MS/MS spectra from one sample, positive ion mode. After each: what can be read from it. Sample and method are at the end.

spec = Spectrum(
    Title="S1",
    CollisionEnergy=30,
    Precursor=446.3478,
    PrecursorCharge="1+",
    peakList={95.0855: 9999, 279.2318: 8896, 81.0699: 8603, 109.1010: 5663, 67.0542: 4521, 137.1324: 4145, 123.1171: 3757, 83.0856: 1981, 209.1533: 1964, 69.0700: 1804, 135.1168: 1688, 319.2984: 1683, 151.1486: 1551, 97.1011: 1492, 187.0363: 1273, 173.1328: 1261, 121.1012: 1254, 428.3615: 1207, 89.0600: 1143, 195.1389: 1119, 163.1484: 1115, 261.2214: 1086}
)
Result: Ion formula probably C24H48NO6+. This spectrum alone may not be enough to confirm it. Retention time: 5.8 min.
Peaks:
  209.1533 C13H21O2+
  195.1389 C12H19O2+
  173.1328 C13H17+
  163.1484 C12H19+
  151.1486 C11H19+
  137.1324 C10H17+
  135.1168 C10H15+
  123.1171 C9H15+
  121.1012 C9H13+
  109.1010 C8H13+
  97.1011 C7H13+
  95.0855 C7H11+
  83.0856 C6H11+
  81.0699 C6H9+
  69.0700 C5H9+
  67.0542 C5H7+

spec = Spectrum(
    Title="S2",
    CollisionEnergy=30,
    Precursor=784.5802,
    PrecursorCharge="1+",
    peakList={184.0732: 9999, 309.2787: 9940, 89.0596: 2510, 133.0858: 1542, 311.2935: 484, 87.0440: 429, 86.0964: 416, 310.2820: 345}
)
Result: Fragments with one fitting formula: 133.0858 C6H13O3+, 89.0596 C4H9O2+. Often a marker: 133.0858 (polyethylene glycol unit), 89.0596 (polyethylene glycol unit); isomers are possible. Formula: undetermined. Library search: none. Retention time: 5.8 min.

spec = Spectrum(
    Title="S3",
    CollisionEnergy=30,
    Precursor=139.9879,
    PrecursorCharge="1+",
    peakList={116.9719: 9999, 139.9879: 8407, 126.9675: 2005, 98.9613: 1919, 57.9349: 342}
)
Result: Likely inorganic or metal-containing ion. Retention time: 5.8 min.

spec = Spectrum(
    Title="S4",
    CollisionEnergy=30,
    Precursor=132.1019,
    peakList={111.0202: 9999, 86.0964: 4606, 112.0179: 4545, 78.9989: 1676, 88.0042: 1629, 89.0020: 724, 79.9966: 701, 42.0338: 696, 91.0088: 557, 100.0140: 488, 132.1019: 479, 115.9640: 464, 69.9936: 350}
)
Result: The ion is C6H14NO2+. Some main peaks are unassigned, so the spectrum may be mixed. The spectrum may be mixed. Retention time: 5.8 min.

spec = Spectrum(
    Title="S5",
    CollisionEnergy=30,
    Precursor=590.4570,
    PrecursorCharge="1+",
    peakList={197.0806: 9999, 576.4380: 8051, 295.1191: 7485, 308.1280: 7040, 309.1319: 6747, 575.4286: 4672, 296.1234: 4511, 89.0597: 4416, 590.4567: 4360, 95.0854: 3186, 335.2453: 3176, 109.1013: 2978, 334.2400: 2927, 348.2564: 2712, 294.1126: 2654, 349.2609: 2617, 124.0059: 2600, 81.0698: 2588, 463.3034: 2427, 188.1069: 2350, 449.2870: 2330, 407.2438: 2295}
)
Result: Fragments with one fitting formula: 109.1013 C8H13+, 95.0854 C7H11+, 89.0597 C4H9O2+, 81.0698 C6H9+. Often a marker: 89.0597 (polyethylene glycol unit); isomers are possible. Formula: undetermined. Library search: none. Retention time: 5.8 min.

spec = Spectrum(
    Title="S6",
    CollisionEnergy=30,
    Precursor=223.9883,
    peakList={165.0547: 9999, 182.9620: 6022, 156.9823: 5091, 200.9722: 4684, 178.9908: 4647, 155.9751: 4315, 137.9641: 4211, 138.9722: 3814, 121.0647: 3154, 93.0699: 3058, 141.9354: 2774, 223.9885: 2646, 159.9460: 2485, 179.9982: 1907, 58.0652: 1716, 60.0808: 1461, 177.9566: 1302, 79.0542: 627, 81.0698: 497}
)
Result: Likely iron adduct ion: FeC7H8N2O3+. Retention time: 5.8 min.

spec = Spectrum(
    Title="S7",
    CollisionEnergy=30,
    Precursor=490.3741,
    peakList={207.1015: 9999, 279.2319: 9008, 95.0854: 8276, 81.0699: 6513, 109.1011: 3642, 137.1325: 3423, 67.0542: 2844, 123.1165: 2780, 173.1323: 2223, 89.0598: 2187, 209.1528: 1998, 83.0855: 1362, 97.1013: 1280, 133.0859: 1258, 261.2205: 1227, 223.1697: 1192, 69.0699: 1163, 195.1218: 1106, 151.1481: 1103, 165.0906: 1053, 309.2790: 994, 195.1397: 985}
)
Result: Ion C26H52NO7+, likely [M+NH4]+ of C26H48O7; structure open. This spectrum alone may not be enough to confirm it. Retention time: 5.8 min.
Peaks:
  309.2790 C20H37O2+
  261.2205 C18H29O+
  223.1697 C14H23O2+
  209.1528 C13H21O2+
  207.1015 C12H15O3+
  195.1218 C8H19O5+
  173.1323 C13H17+
  165.0906 C10H13O2+
  151.1481 C11H19+
  137.1325 C10H17+
  123.1165 C9H15+
  109.1011 C8H13+
  97.1013 C7H13+
  95.0854 C7H11+
  83.0855 C6H11+
  81.0699 C6H9+
  69.0699 C5H9+
  67.0542 C5H7+

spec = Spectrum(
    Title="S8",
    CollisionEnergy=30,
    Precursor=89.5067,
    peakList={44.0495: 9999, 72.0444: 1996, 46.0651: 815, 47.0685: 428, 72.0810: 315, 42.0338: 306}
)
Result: Formula: undetermined. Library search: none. The spectrum may be mixed. Retention time: 5.8 min.

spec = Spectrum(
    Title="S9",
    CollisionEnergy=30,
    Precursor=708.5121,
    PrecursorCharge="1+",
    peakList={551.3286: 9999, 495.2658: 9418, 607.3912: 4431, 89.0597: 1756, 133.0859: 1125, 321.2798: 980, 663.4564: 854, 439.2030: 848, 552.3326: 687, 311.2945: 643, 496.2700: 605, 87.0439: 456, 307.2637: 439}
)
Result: Fragments with one fitting formula: 133.0859 C6H13O3+, 89.0597 C4H9O2+. Often a marker: 89.0597 (polyethylene glycol unit); isomers are possible. Formula: undetermined. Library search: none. Retention time: 5.8 min.

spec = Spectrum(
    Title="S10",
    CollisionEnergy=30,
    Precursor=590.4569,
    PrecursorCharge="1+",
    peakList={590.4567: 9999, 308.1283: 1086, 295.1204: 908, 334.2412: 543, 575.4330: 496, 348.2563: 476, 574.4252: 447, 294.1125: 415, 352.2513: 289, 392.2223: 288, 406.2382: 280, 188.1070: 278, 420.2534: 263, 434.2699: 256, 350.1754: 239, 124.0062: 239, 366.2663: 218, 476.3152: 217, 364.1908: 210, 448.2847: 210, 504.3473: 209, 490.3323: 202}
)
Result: Formula: undetermined. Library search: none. Retention time: 5.8 min.

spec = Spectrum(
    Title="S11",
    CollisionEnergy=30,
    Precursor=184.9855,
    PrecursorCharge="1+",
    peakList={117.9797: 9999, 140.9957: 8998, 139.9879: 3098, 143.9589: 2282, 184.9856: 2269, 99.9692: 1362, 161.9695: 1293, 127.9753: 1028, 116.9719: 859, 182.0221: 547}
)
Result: Likely inorganic or metal-containing ion. Retention time: 5.8 min.

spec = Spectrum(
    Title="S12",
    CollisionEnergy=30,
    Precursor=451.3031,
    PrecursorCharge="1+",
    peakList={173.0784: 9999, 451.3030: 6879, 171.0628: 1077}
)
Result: Formula: undetermined. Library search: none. Retention time: 5.8 min.

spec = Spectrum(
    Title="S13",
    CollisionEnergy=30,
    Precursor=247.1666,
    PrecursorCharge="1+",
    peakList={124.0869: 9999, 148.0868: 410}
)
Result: Ion formula probably C12H19N6+. Retention time: 5.8 min.
Peaks:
  148.0868 C8H10N3+ (C4H9N3 lost)
  124.0869 C6H10N3+

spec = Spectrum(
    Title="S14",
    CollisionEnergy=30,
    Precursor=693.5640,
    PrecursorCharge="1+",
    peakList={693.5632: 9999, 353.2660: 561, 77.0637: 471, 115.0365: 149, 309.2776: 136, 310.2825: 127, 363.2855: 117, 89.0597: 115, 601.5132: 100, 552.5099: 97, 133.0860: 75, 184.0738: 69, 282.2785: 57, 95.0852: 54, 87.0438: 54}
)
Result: Ion formula probably C40H78NaO7+. Retention time: 5.8 min.
Peaks:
  693.5632 C40H78NaO7+ (precursor)
  353.2660 C19H38NaO4+
  184.0738 C9H12O4+•
  115.0365 C3H8NaO3+
  95.0852 C7H11+
  87.0438 C4H7O2+

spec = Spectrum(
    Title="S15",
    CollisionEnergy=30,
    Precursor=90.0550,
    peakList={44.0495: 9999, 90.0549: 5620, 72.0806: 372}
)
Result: Tentatively Alanine, CC(N)C(=O)O (C3H7NO2, [M+H]+). Likely class: Carboxylic acids and derivatives. The spectrum may be mixed. Retention time: 5.8 min.
Peaks:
  90.0549 C3H8NO2+ (precursor)
  44.0495 C2H6N+ (CH2O2 lost)
Candidates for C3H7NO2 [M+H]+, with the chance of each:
  Alanine, CC(N)C(=O)O: 0.51
  Sarcosine, CNCC(=O)O: 0.13
  none of these: 0.36

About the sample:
Organism or sample type: Lacticaseibacillus casei
Acquired on: Thermo Orbitrap Exploris 120
Medium: MRS
Treatment: hydrogen peroxide oxidative stress
Method: positive ion mode, reversed phase
Time: 2 hours
Genotype: wild type
Material: bacterial cells
Dose: 1.5 mM
Project: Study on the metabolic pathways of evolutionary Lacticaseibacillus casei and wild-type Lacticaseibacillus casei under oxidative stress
